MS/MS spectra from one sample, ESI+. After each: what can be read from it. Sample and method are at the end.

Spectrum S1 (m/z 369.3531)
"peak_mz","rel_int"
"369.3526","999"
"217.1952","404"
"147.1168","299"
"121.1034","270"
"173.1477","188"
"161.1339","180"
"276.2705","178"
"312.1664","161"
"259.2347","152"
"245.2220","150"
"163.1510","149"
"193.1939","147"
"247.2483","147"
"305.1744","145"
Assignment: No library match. Candidate ion formulas, none certain: C27H45+ 0.27; C22H45N2O2+ 0.08. By mass alone: 121.1034 C9H13+. Retention time: 483 s.

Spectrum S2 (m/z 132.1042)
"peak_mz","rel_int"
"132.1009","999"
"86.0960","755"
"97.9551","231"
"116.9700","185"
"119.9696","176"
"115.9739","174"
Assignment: The ion is C6H14NO2+. A better scan would help confirm this. Retention time: 475 s.

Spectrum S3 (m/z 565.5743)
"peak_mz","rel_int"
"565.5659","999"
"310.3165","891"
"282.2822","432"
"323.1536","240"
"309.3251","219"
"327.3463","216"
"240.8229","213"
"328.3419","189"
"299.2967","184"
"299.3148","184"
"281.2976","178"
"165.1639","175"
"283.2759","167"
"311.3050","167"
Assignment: The ion is C36H73N2O2+. A better scan would help confirm this. Retention time: 515 s.

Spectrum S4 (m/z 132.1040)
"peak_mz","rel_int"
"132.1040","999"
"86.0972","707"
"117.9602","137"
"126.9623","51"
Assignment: Ion C6H14NO2+, likely [M+H]+ of C6H13NO2; structure open. Likely class: Carboxylic acids and derivatives. Retention time: 472 s.
Ranked candidates for C6H13NO2 [M+H]+: 30% Isoleucine, CCC(C)C(N)C(=O)O | 3% Leucine, CC(C)CC(N)C(=O)O | 67% none of these
Assigned peaks: 132.1040: precursor | 86.0972: C5H12N+

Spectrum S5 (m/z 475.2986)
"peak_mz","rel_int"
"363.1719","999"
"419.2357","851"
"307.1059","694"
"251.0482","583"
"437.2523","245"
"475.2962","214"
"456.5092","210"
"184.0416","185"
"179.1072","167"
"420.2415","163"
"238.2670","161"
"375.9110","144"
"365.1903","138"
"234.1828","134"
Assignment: [M+H]+ of C28H43O4P; best candidate, uncertain: bis(2,4-ditert-butylphenyl) hydrogen phosphate, CC(C)(C)c1ccc(OP(=O)(O)Oc2ccc(C(C)(C)C)cc2C(C)(C)C)c(C(C)(C)C)c1. Likely class: Organic phosphoric acids and derivatives. A better scan would help confirm this. Retention time: 499 s.
Ranked candidates for C28H43O4P [M+H]+: 53% bis(2,4-ditert-butylphenyl) hydrogen phosphate, CC(C)(C)c1ccc(OP(=O)(O)Oc2ccc(C(C)(C)C)cc2C(C)(C)C)c(C(C)(C)C)c1 | 47% none of these
Assigned peaks: 475.2962: precursor | 419.2357: C24H36O4P+ | 365.1903: C20H30O4P+ | 363.1719: C20H28O4P+

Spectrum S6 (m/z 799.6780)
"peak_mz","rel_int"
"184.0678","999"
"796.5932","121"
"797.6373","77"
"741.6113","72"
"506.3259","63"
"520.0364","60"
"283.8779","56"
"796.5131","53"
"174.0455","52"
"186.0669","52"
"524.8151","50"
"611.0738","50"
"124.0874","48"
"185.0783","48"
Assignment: Tentative composition C46H92N2O6P+. A better scan would help confirm this. Retention time: 489 s.

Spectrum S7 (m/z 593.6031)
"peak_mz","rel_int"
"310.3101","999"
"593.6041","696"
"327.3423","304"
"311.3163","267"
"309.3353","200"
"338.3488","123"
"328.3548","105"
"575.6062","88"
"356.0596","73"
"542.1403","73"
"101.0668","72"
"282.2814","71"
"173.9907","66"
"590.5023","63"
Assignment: Tentative composition C38H77N2O2+. Retention time: 523 s.

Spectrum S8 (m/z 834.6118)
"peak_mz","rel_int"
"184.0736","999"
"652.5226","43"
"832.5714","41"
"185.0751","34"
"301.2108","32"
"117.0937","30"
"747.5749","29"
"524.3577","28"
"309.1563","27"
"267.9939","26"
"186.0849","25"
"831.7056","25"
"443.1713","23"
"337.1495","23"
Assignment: Probably PC 40:6, C48H84NO8P, as [M+H]+. Retention time: 507 s.
Assigned peaks: 184.0736: C5H15NO4P+

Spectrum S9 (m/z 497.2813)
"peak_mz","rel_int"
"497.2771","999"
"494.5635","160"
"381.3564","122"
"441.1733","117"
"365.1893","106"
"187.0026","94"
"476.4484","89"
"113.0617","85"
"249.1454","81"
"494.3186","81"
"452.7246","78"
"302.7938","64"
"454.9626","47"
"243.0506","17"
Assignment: Tentative composition C28H43NaO4P+. This ion alone may not settle the call. Retention time: 502 s.

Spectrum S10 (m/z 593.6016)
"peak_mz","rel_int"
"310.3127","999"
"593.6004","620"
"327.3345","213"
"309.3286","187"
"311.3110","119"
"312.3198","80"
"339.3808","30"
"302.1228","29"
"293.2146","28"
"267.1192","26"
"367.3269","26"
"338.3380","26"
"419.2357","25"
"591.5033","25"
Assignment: Tentative composition C38H77N2O2+. A better scan would help confirm this. Retention time: 525 s.
Ranked candidates for C38H76N2O2 [M+H]+: 24% CCCCCCCCCCCCCCCCCC(=O)NCCNC(=O)CCCCCCCCCCCCCCCCC | 9% CC(C)CCCCCCCCCCCCCCC(=O)NCCNC(=O)CCCCCCCCCCCCCCC(C)C | 67% none of these
Assigned peaks: 593.6004: precursor | 310.3127: C20H40NO+ | 309.3286: C20H41N2+

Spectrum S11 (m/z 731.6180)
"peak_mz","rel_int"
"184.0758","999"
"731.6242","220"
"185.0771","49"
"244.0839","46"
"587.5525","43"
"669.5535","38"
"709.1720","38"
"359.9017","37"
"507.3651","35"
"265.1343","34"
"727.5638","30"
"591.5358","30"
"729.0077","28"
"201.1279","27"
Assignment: Tentative composition C41H84N2O6P+. A better scan would help confirm this. Retention time: 471 s.

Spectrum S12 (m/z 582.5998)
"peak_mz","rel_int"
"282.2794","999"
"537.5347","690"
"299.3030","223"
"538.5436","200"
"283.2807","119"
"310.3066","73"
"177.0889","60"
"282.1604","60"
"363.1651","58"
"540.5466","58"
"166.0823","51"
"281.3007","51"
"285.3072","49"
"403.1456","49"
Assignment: Tentatively N-[2-(hexadecanoylamino)ethyl]octadecanamide, CCCCCCCCCCCCCCCCCC(=O)NCCNC(=O)CCCCCCCCCCCCCCC or a related isomer (C36H72N2O2, [M+NH4]+). Retention time: 512 s.
Ranked candidates for C36H72N2O2 [M+NH4]+: 65% N-[2-(hexadecanoylamino)ethyl]octadecanamide, CCCCCCCCCCCCCCCCCC(=O)NCCNC(=O)CCCCCCCCCCCCCCC | 35% none of these
Assigned peaks: 540.5466: C33H70N3O2+ | 537.5347: C34H69N2O2+ | 282.2794: C18H36NO+

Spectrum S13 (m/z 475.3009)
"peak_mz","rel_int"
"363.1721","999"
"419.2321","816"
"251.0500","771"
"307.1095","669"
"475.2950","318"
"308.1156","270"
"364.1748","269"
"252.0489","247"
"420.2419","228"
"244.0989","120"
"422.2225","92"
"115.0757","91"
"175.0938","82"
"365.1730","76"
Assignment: Ion C28H44O4P+, likely [M+H]+ of C28H43O4P; structure open. Likely class: Organic phosphoric acids and derivatives. Retention time: 511 s.
Ranked candidates for C28H43O4P [M+H]+: 30% bis(2,4-ditert-butylphenyl) hydrogen phosphate, CC(C)(C)c1ccc(OP(=O)(O)Oc2ccc(C(C)(C)C)cc2C(C)(C)C)c(C(C)(C)C)c1 | 7% bis(2,6-ditert-butylphenyl) hydrogen phosphate, CC(C)(C)c1cccc(C(C)(C)C)c1OP(=O)(O)Oc1c(C(C)(C)C)cccc1C(C)(C)C | 4% CC(C)(C)CC(C)(C)c1ccc(OP(=O)(O)Oc2ccc(C(C)(C)CC(C)(C)C)cc2)cc1 | 3% bis(3,5-ditert-butylphenyl) hydrogen phosphate, CC(C)(C)c1cc(OP(=O)(O)Oc2cc(C(C)(C)C)cc(C(C)(C)C)c2)cc(C(C)(C)C)c1 | 56% none of these
Assigned peaks: 475.2950: precursor | 419.2321: C24H36O4P+ | 363.1721: C20H28O4P+ | 307.1095: C16H20O4P+

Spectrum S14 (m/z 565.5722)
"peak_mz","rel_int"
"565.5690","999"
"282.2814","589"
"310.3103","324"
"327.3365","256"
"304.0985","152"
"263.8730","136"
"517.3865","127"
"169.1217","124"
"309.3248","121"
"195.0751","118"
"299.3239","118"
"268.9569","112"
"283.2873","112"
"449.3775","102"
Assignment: The ion is C36H73N2O2+. A better scan would help confirm this. Retention time: 482 s.

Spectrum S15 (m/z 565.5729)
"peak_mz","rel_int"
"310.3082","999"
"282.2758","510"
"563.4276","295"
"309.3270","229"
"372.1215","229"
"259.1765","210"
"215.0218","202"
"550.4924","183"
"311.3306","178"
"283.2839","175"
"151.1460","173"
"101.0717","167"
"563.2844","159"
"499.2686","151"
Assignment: The ion is C36H73N2O2+. A better scan would help confirm this. Retention time: 511 s.

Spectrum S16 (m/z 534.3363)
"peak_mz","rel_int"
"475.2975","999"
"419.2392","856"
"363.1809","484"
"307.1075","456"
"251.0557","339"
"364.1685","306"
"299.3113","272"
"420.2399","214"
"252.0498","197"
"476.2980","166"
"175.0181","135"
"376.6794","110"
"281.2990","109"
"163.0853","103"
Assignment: Tentative composition C30H49NO5P+. A better scan would help confirm this. Retention time: 505 s.
Assigned peaks: 475.2975: C28H44O4P+ | 364.1685: C19H27NO4P+ | 307.1075: C16H20O4P+

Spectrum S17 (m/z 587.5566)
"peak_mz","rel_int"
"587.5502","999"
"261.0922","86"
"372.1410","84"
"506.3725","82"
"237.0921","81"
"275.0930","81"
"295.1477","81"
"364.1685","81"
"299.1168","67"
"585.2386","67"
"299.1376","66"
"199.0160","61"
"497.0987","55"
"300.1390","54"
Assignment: Tentative composition C36H72N2NaO2+. This ion alone may not settle the call. Retention time: 466 s.

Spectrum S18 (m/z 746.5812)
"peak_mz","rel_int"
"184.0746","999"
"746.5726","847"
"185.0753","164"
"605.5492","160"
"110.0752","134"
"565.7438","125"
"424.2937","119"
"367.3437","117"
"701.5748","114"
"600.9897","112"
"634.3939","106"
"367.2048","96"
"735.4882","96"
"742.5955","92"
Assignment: Ion C41H81NO8P+, likely [M+H]+ of C41H80NO8P; structure open. Likely class: Glycerophospholipids. Retention time: 506 s.
Assigned peaks: 746.5726: precursor | 605.5492: C39H73O4+

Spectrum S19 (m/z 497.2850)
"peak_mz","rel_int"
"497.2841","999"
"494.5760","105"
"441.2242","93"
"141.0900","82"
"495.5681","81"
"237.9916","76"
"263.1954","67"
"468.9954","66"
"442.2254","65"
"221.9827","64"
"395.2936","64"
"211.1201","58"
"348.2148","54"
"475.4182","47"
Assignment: Tentative composition C28H43NaO4P+. This ion alone may not settle the call. Retention time: 504 s.

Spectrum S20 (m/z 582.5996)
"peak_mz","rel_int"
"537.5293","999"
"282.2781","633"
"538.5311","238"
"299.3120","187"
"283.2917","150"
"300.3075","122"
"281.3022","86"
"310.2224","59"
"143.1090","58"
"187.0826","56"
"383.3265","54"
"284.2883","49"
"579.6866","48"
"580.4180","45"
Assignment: Tentative composition C36H76N3O2+. A better scan would help confirm this. Some main peaks are unassigned, so the spectrum may be mixed. Retention time: 513 s.

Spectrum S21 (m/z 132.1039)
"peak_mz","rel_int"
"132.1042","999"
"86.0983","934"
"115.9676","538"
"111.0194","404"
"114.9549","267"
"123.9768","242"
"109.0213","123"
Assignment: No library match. No formula scored well. Losses from the precursor: CH2O2 to 86.0983. By mass alone: 86.0983 C5H12N+. Retention time: 480 s.

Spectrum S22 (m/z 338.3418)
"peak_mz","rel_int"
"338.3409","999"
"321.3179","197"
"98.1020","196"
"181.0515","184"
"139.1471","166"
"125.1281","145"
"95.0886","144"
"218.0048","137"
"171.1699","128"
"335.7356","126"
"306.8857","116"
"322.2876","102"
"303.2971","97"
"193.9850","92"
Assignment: Tentative composition C22H44NO+. A better scan would help confirm this. Retention time: 494 s.

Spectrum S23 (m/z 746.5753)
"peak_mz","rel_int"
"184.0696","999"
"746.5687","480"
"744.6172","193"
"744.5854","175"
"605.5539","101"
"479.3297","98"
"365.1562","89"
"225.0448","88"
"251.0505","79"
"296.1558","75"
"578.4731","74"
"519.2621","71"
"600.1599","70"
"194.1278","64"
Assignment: The ion is C41H81NO8P+. Retention time: 508 s.

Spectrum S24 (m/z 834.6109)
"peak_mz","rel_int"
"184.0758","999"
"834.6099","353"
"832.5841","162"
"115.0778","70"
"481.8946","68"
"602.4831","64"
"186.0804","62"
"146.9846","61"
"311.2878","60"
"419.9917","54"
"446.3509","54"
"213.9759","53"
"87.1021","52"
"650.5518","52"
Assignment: Probably PC 40:6, C48H84NO8P, as [M+H]+. Retention time: 523 s.
Assigned peaks: 834.6099: precursor | 602.4831: C37H64NO5+ | 213.9759: C3H5NO8P+ | 146.9846: C4H4O4P+

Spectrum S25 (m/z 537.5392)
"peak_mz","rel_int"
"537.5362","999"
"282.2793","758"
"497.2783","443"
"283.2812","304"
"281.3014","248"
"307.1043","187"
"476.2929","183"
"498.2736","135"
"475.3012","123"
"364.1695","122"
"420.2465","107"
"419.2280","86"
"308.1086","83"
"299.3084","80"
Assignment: Tentative composition C34H69N2O2+. Some main peaks are unassigned, so the spectrum may be mixed. Retention time: 507 s.

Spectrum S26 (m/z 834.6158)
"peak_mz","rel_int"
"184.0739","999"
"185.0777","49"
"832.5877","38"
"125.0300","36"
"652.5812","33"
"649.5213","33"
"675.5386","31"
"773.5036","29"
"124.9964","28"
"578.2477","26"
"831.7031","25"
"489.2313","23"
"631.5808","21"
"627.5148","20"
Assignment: Probably PC 40:6, C48H84NO8P, as [M+H]+. A better scan would help confirm this. Retention time: 499 s.
Assigned peaks: 184.0739: C5H15NO4P+

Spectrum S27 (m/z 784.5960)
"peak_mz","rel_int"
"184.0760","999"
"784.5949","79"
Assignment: Ion C44H83NO8P+, likely [M+H]+ of C44H82NO8P; structure open. Likely class: Glycerophospholipids. Retention time: 476 s.

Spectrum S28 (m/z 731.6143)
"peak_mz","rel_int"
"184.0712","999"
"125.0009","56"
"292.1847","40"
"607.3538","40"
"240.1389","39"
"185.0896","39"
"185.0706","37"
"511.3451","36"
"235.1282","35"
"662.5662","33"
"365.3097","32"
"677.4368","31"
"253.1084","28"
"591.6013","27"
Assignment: Tentative composition C41H84N2O6P+. Retention time: 486 s.

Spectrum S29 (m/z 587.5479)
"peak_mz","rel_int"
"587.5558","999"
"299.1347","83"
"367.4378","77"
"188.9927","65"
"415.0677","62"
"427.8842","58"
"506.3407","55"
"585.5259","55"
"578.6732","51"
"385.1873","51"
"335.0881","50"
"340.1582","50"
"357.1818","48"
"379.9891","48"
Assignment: Tentative composition C36H72N2NaO2+. This ion alone may not settle the call. Retention time: 464 s.

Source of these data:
Species: Homo sapiens
Acquired on: maXis
Study design: Cultures of human cells and their media were analysed by LC-MS on a maXis instrument.
Preparation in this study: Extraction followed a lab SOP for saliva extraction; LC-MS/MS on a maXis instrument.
Sample: material: cell culture; method: maXis
Project: Human cell cultures
